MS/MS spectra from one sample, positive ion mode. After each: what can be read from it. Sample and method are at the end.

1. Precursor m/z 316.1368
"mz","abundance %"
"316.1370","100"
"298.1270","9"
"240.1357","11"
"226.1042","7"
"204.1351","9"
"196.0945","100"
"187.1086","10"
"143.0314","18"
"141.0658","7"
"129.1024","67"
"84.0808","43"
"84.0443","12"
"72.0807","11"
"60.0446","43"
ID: Likely formula C12H23NO7 ([M+Na]+, ion C12H23NNaO7+). Likely class: Carboxylic acids and derivatives. A better scan would help confirm this. The spectrum may be mixed. Retention 2.2 min. CE 32.
Candidates for C12H23NO7 [M+Na]+, with the chance of each: 0.12 CCC(C)C(NC(C=O)C(O)C(O)C(O)CO)C(=O)O (in silico); 0.12 CC(C)CC(NC(C=O)C(O)C(O)C(O)CO)C(=O)O; 0.03 CC(C)CC(NC1OC(CO)C(O)C(O)C1O)C(=O)O; 0.73 something else
Assigned peaks: 60.0446 C2H6NO+; 72.0807 C4H10N+; 84.0443 C4H6NO+; 84.0808 C5H10N+; 143.0314 C4H8NaO4+; 196.0945 C8H15NNaO3+; 204.1351 C11H19NNaO+; 298.1270 C12H21NNaO6+; 316.1370 precursor

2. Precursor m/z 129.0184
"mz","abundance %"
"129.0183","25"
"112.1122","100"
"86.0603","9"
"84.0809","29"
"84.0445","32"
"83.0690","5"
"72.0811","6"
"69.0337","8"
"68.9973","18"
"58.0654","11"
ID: Low-mass fragments fit 69.0337 C4H5O+. The spectrum may be mixed. Retention 2.2 min. CE 32.

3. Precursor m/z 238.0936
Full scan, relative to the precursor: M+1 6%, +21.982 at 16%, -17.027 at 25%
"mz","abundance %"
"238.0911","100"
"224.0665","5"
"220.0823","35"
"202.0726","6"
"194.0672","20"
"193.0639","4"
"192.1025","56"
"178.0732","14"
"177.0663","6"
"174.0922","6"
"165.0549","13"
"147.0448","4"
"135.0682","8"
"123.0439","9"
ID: Precursor loses H2O to 220.0823, 2 H2O to 202.0726, C2H4O2 to 178.0732. Retention 2.2 min. CE 32.

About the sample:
Species: Homo sapiens
Mass spectrometer: Thermo Q Exactive HF-X Orbitrap
Birth outcome: Not-live birth
Clinical group: low semen quality
Material: seminal plasma
Run details: seminal quality: LSQ
Project: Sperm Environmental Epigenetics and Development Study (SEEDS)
